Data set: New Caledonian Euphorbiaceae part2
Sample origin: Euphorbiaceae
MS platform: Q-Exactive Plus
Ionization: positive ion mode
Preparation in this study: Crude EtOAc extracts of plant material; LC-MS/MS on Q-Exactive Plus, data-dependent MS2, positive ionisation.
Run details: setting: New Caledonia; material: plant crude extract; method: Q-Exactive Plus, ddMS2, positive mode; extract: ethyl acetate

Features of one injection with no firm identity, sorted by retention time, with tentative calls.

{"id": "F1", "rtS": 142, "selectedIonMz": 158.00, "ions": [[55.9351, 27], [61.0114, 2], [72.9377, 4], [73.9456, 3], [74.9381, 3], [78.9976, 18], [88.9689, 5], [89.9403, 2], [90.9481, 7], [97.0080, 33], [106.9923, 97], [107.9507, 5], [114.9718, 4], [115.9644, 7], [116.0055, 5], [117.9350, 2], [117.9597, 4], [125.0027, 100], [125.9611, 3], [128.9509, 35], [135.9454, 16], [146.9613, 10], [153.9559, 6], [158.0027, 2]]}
Reads as inorganic or metal-containing ion.

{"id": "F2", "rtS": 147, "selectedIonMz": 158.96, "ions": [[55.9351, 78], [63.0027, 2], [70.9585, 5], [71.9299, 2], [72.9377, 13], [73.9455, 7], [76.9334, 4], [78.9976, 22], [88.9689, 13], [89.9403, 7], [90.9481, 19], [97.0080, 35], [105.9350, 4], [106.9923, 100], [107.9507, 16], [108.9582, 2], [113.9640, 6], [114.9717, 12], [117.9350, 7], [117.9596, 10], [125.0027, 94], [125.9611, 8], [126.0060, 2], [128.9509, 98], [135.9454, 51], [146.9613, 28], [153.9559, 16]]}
Reads as inorganic or metal-containing ion.

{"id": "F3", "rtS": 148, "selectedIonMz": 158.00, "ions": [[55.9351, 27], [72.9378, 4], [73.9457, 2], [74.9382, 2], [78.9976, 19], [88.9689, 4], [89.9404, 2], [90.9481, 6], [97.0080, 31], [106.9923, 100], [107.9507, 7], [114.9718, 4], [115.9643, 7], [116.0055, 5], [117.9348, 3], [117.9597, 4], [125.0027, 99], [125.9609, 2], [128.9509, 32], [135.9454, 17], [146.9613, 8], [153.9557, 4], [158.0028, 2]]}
Reads as inorganic or metal-containing ion.

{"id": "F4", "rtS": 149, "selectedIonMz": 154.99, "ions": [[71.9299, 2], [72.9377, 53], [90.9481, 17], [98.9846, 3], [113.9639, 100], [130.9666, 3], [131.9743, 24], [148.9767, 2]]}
Reads as inorganic or metal-containing ion.

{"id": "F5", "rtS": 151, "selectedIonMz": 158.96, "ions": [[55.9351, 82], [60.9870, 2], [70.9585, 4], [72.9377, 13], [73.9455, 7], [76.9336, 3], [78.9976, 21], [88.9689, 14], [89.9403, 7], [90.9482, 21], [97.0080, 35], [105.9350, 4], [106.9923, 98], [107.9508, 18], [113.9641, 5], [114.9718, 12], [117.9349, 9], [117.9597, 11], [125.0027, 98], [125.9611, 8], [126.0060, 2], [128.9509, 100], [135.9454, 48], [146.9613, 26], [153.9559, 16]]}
Reads as inorganic or metal-containing ion.

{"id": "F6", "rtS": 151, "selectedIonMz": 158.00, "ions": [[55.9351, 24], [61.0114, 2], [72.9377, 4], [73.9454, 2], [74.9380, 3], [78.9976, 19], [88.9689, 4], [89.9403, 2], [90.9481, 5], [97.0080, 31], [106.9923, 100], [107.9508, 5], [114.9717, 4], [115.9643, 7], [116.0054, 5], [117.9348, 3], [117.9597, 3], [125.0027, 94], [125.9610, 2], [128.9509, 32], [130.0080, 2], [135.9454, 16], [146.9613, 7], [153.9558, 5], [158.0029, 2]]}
Reads as inorganic or metal-containing ion.

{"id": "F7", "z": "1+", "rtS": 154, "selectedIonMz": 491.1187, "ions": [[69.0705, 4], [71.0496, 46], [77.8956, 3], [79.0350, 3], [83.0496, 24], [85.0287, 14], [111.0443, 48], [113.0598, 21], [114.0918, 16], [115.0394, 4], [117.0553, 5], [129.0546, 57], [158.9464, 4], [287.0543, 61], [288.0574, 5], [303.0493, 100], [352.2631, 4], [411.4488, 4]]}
Low-mass fragments fit 129.0546 C6H9O3+, 117.0553 C5H9O3+, 114.0918 C6H12NO+, 113.0598 C6H9O2+, 111.0443 C6H7O2+, 85.0287 C4H5O2+, 83.0496 C5H7O+, 71.0496 C4H7O+.

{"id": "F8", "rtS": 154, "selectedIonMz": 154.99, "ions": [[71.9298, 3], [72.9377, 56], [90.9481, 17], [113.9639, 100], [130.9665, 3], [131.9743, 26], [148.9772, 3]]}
Reads as inorganic or metal-containing ion.

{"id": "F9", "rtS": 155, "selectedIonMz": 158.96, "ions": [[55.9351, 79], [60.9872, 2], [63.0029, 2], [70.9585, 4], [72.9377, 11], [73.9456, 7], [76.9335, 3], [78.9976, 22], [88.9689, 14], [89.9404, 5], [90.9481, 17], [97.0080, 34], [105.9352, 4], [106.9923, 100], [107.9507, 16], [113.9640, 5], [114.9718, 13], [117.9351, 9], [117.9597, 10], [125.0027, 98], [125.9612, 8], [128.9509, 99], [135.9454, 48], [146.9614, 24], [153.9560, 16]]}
Reads as inorganic or metal-containing ion.

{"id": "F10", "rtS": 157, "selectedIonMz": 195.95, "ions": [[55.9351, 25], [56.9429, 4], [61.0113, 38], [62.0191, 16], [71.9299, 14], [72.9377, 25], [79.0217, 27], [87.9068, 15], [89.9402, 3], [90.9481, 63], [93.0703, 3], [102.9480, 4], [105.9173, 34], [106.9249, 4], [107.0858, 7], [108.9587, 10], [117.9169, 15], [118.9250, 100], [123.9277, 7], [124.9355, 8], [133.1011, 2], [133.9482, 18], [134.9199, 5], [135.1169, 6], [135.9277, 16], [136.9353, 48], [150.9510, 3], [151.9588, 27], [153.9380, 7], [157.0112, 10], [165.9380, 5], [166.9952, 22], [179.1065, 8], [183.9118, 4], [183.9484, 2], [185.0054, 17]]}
Reads as inorganic or metal-containing ion.

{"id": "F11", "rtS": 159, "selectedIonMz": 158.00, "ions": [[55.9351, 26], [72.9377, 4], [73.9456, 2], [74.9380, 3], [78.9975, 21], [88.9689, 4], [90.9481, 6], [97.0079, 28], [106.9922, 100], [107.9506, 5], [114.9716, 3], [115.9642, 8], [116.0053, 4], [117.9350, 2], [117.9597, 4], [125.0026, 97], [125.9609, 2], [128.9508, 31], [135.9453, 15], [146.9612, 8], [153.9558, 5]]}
Reads as inorganic or metal-containing ion.

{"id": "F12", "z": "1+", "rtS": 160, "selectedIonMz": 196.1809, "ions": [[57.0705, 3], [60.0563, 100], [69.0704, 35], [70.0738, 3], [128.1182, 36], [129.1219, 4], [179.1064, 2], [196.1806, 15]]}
Low-mass fragments fit 128.1182 C6H14N3+, 69.0704 C5H9+.

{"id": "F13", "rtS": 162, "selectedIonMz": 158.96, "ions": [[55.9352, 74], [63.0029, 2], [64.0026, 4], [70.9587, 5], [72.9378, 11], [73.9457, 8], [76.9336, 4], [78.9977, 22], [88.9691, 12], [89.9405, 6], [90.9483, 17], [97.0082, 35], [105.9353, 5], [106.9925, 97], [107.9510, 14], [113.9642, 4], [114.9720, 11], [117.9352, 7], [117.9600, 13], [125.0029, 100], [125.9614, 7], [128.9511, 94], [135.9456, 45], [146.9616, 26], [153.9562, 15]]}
Reads as inorganic or metal-containing ion.

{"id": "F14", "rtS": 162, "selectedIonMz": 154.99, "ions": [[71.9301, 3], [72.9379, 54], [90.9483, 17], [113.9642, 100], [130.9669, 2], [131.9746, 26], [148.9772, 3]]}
Reads as inorganic or metal-containing ion.

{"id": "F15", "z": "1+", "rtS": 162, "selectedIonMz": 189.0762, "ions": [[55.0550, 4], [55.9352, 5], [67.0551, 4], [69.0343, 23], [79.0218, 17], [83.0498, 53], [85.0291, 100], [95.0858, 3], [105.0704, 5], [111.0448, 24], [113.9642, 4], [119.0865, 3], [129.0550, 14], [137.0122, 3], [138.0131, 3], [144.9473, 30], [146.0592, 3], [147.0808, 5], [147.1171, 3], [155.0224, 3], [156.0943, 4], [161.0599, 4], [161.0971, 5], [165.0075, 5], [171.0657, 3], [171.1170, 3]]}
Low-mass fragments fit 129.0550 C6H9O3+, 111.0448 C6H7O2+, 85.0291 C4H5O2+, 83.0498 C5H7O+.

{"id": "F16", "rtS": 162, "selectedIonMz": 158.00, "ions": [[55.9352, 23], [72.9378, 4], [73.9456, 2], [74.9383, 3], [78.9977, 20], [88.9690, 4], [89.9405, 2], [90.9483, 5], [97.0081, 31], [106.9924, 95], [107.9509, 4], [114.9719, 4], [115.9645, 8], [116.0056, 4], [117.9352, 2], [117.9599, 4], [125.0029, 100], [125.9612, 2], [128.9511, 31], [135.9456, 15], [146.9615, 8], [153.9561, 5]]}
Reads as inorganic or metal-containing ion.
